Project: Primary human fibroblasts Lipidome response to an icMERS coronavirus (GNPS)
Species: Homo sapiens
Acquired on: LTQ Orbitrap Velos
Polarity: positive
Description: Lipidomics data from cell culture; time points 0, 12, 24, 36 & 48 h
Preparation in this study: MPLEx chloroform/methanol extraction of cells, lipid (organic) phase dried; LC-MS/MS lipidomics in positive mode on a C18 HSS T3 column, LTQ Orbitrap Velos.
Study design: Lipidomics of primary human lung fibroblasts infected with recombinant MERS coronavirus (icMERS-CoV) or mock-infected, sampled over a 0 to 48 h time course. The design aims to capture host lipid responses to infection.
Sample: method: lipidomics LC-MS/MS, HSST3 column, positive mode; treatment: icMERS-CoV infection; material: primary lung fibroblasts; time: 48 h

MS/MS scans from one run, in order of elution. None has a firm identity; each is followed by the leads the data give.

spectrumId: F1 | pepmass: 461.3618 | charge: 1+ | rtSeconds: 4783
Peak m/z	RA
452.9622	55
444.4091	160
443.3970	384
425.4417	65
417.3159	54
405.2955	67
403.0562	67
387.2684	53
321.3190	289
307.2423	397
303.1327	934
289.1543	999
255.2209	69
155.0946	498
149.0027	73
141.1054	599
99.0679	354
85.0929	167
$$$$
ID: Composition C29H49O4+; not identified further. A better scan would help confirm this. Much of the strong signal is not assigned to this ion.

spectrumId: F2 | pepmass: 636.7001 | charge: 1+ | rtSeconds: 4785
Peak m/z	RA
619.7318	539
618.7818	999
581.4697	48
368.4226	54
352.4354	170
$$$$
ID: Best ion formula, uncertain: C43H90NO+.

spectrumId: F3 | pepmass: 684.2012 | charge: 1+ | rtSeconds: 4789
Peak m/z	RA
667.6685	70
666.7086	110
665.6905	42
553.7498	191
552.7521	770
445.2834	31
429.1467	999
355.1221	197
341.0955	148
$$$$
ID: Reads as siloxane background ion. A better scan would help confirm this.

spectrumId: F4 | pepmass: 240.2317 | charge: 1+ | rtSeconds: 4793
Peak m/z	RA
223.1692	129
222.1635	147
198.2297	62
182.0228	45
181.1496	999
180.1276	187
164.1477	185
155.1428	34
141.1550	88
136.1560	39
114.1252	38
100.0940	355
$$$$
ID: Best ion formula, uncertain: C15H30NO+. A better scan would help confirm this. Much of the strong signal is not assigned to this ion.

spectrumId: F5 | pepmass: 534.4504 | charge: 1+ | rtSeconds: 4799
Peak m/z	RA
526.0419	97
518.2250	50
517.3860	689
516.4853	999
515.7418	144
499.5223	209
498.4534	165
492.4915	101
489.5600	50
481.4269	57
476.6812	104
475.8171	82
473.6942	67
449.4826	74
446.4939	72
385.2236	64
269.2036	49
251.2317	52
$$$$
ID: Best ion formula, uncertain: C33H60NO4+. A better scan would help confirm this.

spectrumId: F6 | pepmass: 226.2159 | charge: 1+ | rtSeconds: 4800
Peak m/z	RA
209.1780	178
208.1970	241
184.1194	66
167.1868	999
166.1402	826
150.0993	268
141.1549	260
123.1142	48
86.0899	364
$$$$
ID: Best ion formula, uncertain: C14H28NO+. A better scan would help confirm this. Much of the strong signal is not assigned to this ion.

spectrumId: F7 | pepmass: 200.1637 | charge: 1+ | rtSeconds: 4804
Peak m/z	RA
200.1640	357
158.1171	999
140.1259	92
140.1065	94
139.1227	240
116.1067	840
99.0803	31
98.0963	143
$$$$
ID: Ion C11H22NO2+, likely [M+H]+ of C11H21NO2; structure open.
Peaks: 98.0963 = C6H12N+ | 116.1067 = C6H14NO+ (loss of C5H8O) | 140.1065 = C8H14NO+ (loss of C3H8O) | 158.1171 = C8H16NO2+ (loss of C3H6) | 200.1640 = C11H22NO2+ (precursor)

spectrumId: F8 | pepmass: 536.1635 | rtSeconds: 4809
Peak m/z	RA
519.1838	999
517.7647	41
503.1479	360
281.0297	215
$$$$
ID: Reads as siloxane background ion. A better scan would help confirm this.

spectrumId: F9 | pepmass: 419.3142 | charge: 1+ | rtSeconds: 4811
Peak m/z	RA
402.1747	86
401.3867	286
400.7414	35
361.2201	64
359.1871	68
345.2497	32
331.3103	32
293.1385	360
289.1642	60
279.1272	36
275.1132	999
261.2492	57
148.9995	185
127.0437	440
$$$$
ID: Best ion formula, uncertain: C26H43O4+. A better scan would help confirm this. Much of the strong signal is not assigned to this ion.

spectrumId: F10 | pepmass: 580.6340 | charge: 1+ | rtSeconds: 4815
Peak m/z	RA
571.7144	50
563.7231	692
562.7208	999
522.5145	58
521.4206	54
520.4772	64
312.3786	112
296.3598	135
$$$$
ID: Reads as inorganic or metal-containing ion. A better scan would help confirm this.

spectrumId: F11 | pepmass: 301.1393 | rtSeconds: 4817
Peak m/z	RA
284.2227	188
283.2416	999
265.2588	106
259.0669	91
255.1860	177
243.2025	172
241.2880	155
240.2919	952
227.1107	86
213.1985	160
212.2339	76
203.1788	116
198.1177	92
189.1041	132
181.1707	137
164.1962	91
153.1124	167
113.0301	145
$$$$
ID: Best ion formula, uncertain: C16H22NaO4+. A better scan would help confirm this.

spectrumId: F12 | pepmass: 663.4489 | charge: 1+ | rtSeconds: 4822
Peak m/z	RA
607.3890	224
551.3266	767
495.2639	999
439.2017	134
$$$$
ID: [M+H]+ of C42H63O4P; probably Tris(2,4-di-tert-butylphenyl)phosphate, CC(C)(C)c1ccc(OP(=O)(Oc2ccc(C(C)(C)C)cc2C(C)(C)C)Oc2ccc(C(C)(C)C)cc2C(C)(C)C)c(C(C)(C)C)c1 or a near isomer. Class: Organic phosphoric acids and derivatives.
Candidates for C42H63O4P [M+H]+, with the chance of each: Tris(2,4-di-tert-butylphenyl)phosphate, CC(C)(C)c1ccc(OP(=O)(Oc2ccc(C(C)(C)C)cc2C(C)(C)C)Oc2ccc(C(C)(C)C)cc2C(C)(C)C)c(C(C)(C)C)c1 0.49 | tris(3,5-ditert-butylphenyl) phosphate, CC(C)(C)c1cc(OP(=O)(Oc2cc(C(C)(C)C)cc(C(C)(C)C)c2)Oc2cc(C(C)(C)C)cc(C(C)(C)C)c2)cc(C(C)(C)C)c1 0.04 | not listed 0.47
Peaks: 439.2017 = C26H32O4P+ | 495.2639 = C30H40O4P+ | 551.3266 = C34H48O4P+ | 607.3890 = C38H56O4P+ (loss of C4H8)

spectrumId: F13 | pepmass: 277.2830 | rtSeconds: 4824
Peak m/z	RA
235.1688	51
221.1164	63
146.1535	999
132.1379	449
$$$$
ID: Low-mass fragments fit 146.1535 C8H20NO+, 132.1379 C7H18NO+. Formula: undetermined. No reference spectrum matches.

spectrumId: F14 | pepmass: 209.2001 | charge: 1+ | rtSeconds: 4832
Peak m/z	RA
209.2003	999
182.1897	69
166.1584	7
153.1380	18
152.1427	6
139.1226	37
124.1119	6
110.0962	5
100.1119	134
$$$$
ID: Ion C13H25N2+, likely [M+H]+ of C13H24N2; structure open.
Peaks: 100.1119 = C6H14N+ | 110.0962 = C7H12N+ (loss of C6H13N) | 124.1119 = C8H14N+ (loss of C5H11N) | 139.1226 = C8H15N2+ (loss of C5H10) | 152.1427 = C10H18N+ (loss of C3H7N) | 153.1380 = C9H17N2+ (loss of C4H8) | 166.1584 = C11H20N+ (loss of C2H5N) | 182.1897 = C12H24N+ (loss of HCN) | 209.2003 = C13H25N2+ (precursor)

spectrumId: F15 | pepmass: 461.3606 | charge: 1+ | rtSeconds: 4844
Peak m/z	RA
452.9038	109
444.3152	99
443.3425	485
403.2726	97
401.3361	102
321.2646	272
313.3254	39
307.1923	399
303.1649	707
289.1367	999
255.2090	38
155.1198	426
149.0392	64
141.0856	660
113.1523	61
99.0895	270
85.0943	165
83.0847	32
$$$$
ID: Best ion formula, uncertain: C29H49O4+. A better scan would help confirm this. Much of the strong signal is not assigned to this ion.

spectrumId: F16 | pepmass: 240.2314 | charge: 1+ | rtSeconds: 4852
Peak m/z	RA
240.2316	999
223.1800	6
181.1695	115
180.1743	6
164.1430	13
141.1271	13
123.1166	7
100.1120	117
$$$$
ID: Best ion formula, uncertain: C15H30NO+.
Peaks: 100.1120 = C6H14N+ | 123.1166 = C9H15+ | 141.1271 = C9H17O+ (loss of C6H13N) | 180.1743 = C12H22N+ (loss of C3H8O) | 240.2316 = C15H30NO+ (precursor)

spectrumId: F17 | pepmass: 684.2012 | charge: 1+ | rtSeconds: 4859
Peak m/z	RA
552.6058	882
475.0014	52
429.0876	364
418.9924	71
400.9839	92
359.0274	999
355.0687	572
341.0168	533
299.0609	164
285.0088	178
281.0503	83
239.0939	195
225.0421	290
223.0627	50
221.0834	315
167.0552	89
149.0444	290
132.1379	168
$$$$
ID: Reads as siloxane background ion.

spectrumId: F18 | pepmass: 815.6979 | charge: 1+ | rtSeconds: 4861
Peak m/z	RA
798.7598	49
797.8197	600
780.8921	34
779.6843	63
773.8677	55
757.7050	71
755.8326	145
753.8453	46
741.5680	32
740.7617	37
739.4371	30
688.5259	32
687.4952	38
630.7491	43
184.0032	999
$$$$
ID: Best ion formula, uncertain: C47H96N2O6P+.

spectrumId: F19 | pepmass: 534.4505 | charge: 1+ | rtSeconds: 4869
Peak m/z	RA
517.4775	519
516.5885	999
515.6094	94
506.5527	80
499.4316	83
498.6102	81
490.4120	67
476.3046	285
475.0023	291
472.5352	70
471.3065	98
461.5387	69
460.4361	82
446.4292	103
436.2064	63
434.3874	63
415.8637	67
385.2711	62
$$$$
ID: Best ion formula, uncertain: C33H60NO4+. A better scan would help confirm this.

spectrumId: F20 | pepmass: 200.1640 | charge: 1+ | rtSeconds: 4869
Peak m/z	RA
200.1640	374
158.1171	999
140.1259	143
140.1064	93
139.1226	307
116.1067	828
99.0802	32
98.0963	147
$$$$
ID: Ion C11H22NO2+, likely [M+H]+ of C11H21NO2; structure open.
Peaks: 98.0963 = C6H12N+ | 116.1067 = C6H14NO+ (loss of C5H8O) | 140.1064 = C8H14NO+ (loss of C3H8O) | 158.1171 = C8H16NO2+ (loss of C3H6) | 200.1640 = C11H22NO2+ (precursor)

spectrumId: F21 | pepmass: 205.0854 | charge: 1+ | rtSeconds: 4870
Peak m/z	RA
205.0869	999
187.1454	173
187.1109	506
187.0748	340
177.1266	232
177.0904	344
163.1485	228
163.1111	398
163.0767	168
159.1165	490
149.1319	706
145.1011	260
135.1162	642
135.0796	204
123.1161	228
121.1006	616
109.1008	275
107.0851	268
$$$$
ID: Composition C12H13O3+; not identified further.

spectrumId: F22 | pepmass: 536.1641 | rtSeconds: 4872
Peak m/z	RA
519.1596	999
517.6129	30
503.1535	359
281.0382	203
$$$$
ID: Reads as siloxane background ion. A better scan would help confirm this.

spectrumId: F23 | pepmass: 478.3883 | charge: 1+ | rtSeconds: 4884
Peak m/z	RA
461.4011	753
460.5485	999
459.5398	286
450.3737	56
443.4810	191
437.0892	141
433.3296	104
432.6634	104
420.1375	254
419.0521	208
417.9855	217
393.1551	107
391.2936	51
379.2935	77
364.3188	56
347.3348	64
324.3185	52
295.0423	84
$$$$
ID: Best ion formula, uncertain: C29H52NO4+. Much of the strong signal is not assigned to this ion.

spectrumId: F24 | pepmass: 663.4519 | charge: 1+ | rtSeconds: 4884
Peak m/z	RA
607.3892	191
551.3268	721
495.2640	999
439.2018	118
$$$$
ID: [M+H]+ of C42H63O4P; probably Tris(2,4-di-tert-butylphenyl)phosphate, CC(C)(C)c1ccc(OP(=O)(Oc2ccc(C(C)(C)C)cc2C(C)(C)C)Oc2ccc(C(C)(C)C)cc2C(C)(C)C)c(C(C)(C)C)c1 or a near isomer.
Candidates for C42H63O4P [M+H]+, with the chance of each: Tris(2,4-di-tert-butylphenyl)phosphate, CC(C)(C)c1ccc(OP(=O)(Oc2ccc(C(C)(C)C)cc2C(C)(C)C)Oc2ccc(C(C)(C)C)cc2C(C)(C)C)c(C(C)(C)C)c1 0.49 | tris(3,5-ditert-butylphenyl) phosphate, CC(C)(C)c1cc(OP(=O)(Oc2cc(C(C)(C)C)cc(C(C)(C)C)c2)Oc2cc(C(C)(C)C)cc(C(C)(C)C)c2)cc(C(C)(C)C)c1 0.04 | not listed 0.47
Peaks: 439.2018 = C26H32O4P+ | 495.2640 = C30H40O4P+ | 551.3268 = C34H48O4P+ | 607.3892 = C38H56O4P+ (loss of C4H8)

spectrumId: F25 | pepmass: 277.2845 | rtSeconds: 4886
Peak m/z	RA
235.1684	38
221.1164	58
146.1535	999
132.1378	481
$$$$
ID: Low-mass fragments fit 146.1535 C8H20NO+, 132.1378 C7H18NO+. Formula: undetermined. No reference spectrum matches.
